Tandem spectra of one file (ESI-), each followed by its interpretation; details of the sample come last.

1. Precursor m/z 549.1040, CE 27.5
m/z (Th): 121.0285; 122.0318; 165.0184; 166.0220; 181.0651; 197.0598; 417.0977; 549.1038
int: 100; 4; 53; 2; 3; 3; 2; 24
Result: [M-H]- of C28H22O12; a weak lead is O=C(O)c1ccc(C(=O)OCCOC(=O)c2ccc(C(=O)OCCOC(=O)c3ccc(C(=O)O)cc3)cc2)cc1 or something close to it.
Peaks: 549.1038 C28H21O12- precursor | 165.0184 C8H5O4- | 121.0285 C7H5O2-
Structure candidates for C28H22O12 [M-H]-, most likely first: O=C(O)c1ccc(C(=O)OCCOC(=O)c2ccc(C(=O)OCCOC(=O)c3ccc(C(=O)O)cc3)cc2)cc1: 38% | other: 62%

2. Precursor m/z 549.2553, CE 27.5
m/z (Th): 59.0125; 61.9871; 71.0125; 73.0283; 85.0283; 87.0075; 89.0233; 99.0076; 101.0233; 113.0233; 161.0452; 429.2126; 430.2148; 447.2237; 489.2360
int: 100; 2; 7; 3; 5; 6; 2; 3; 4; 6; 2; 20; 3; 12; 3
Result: Ranked ion formulas (unconfirmed): C26H37N4O9-, score 0.08.

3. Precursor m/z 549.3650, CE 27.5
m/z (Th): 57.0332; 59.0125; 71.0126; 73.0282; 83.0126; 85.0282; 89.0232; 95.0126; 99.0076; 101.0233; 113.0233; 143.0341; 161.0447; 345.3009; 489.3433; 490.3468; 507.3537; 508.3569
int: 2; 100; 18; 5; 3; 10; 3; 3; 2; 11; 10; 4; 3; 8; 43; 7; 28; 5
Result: Ranked ion formulas (unconfirmed): C29H49N4O6-, score 0.14. Losses from the precursor: C2H2O to 507.3537, C2H4O2 to 489.3433.

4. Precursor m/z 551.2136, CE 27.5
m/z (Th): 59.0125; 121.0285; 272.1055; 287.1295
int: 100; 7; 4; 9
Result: Ranked ion formulas (unconfirmed): C28H31N4O8-, score 0.09.

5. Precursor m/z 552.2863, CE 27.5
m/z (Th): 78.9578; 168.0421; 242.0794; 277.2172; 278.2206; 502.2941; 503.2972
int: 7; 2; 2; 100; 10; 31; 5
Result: A weak lead: LPC 18:3, C26H48NO7P, [M+Cl]-.
Peaks: 277.2172 C18H29O2-

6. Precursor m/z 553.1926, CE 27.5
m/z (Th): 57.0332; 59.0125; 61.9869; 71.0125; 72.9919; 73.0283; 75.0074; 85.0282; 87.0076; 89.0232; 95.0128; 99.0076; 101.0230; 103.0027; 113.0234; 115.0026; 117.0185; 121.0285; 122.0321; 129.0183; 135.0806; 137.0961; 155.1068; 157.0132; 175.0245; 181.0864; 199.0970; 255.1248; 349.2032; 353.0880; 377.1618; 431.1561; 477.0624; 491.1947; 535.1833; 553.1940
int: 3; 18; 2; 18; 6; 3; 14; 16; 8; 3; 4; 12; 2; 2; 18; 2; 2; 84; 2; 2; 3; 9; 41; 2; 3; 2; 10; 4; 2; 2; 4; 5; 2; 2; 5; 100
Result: Ranked ion formulas (unconfirmed): C27H29N4O9-, score 0.17.

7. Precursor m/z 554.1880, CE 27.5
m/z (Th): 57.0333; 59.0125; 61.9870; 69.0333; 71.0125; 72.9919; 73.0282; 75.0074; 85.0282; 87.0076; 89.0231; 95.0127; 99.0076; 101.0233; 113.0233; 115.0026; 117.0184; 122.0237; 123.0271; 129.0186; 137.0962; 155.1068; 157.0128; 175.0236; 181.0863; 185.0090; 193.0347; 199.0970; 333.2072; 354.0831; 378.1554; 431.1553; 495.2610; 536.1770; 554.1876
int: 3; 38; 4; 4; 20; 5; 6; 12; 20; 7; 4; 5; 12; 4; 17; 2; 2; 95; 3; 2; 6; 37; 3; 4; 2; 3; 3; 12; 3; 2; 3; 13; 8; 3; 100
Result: No confident match or formula.

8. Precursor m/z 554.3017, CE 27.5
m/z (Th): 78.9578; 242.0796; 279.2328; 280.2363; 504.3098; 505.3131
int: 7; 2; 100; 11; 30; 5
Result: Likely the lipid LPC 18:2 (C26H50NO7P, [M+Cl]-).
Peaks: 279.2328 C18H31O2-

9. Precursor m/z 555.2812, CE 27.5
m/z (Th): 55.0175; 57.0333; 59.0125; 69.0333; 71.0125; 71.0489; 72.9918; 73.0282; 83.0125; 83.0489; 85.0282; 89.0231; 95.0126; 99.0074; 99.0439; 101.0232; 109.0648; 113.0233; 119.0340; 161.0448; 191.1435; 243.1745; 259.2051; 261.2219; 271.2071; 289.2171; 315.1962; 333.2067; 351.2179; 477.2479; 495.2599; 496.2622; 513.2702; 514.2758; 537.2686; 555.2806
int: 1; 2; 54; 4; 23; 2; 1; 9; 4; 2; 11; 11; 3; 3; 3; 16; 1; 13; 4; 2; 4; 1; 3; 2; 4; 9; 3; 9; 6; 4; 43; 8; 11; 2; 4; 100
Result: Ranked ion formulas (unconfirmed): C29H39N4O7-, score 0.27. Losses from the precursor: C2H2O to 513.2702, C2H4O2 to 495.2599.

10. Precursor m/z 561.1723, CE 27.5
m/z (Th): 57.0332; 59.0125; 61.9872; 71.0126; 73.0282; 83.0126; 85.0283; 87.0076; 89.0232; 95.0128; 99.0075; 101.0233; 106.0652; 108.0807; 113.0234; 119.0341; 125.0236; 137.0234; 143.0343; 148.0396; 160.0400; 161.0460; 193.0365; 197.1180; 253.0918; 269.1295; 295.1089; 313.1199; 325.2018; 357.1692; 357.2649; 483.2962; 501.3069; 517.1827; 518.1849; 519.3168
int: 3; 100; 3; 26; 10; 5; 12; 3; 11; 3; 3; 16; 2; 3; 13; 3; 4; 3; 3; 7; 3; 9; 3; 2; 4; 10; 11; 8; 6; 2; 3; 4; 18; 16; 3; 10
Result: Ranked ion formulas (unconfirmed): C18H35N4O12P2-, score 0.11. Losses from the precursor: CO2 to 517.1827.

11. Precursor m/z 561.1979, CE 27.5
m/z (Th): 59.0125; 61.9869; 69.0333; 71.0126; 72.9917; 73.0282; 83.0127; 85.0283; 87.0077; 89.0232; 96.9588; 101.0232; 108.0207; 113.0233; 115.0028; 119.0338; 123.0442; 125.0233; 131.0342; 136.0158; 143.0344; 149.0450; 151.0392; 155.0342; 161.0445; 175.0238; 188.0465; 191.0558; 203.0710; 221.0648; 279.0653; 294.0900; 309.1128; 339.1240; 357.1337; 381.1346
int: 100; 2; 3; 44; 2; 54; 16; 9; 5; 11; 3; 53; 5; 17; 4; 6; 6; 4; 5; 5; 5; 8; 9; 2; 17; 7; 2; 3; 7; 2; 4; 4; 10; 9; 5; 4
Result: Ranked ion formulas (unconfirmed): C29H29N4O8-, score 0.08.

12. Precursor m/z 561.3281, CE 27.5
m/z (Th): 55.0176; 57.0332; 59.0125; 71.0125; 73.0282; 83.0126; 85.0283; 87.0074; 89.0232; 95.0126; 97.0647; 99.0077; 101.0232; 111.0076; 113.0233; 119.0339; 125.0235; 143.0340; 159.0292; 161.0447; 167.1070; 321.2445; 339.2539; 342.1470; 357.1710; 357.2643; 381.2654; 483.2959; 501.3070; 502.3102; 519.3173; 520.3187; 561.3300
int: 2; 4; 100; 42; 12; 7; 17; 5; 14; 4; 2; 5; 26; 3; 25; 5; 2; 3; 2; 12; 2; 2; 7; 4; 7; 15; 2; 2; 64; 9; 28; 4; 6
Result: Ranked ion formulas (unconfirmed): C29H45N4O7-, score 0.09. Losses from the precursor: C2H2O to 519.3173, C2H4O2 to 501.3070.

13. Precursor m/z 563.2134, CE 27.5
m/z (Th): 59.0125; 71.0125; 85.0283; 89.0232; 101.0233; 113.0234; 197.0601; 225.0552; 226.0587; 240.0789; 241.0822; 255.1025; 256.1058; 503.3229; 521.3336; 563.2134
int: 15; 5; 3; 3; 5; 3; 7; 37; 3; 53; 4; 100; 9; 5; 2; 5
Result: Likely formula C28H36O12 ([M-H]-, ion C28H35O12-).
Peaks: 563.2134 C28H35O12- precursor | 255.1025 C16H15O3- | 240.0789 C15H12O3-• | 225.0552 C14H9O3- | 197.0601 C13H9O2-
Structure candidates for C28H36O12 [M-H]-, most likely first: COc1ccc(C=Cc2cc(OC)cc(OC3OC(COC4OC(C)C(O)C(O)C4O)C(O)C(O)C3O)c2)cc1: 11% | COc1cc(C=Cc2ccc(OC3OC(COC4OC(C)C(O)C(O)C4O)C(O)C(O)C3O)cc2)cc(OC)c1: 7% | other: 82%

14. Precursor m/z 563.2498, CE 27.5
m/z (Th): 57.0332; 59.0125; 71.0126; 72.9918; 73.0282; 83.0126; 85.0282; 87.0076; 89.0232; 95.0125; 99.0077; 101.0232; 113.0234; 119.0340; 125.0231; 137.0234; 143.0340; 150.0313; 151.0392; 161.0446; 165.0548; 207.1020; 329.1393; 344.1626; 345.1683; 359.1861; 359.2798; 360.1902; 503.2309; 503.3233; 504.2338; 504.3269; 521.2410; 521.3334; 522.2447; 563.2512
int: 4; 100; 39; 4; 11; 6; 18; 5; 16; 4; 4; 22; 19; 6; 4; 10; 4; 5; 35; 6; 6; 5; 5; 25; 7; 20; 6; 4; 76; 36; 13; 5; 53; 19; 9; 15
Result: Ion formula C29H39O11-; adduct and structure open.

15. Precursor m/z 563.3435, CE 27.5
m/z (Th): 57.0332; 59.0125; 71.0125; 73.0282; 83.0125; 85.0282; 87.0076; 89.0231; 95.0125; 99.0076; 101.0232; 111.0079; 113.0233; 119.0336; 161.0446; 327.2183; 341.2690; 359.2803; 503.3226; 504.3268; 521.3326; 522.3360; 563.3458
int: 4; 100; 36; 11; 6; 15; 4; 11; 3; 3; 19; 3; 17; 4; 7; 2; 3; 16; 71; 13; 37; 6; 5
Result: Ranked ion formulas (unconfirmed): C29H47N4O7-, score 0.13. Losses from the precursor: C2H2O to 521.3326, C2H4O2 to 503.3226.

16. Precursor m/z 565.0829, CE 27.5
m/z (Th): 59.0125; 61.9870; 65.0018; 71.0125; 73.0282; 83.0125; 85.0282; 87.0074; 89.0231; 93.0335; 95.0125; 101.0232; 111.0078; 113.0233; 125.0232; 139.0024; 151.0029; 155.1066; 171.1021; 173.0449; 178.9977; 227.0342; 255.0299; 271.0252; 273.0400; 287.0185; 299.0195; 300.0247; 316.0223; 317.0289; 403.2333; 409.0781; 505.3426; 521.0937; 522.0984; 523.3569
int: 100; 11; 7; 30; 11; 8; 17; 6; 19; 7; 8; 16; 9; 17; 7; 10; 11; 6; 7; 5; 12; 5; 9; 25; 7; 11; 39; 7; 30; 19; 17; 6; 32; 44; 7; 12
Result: Ion formula C24H21O16-; adduct and structure open.

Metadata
Study organism: Dioscorea bulbifera
MS platform: Q Exactive
Project: Reference metabolome of Dioscorea bulbifera, several tissues, redundant spectra removed
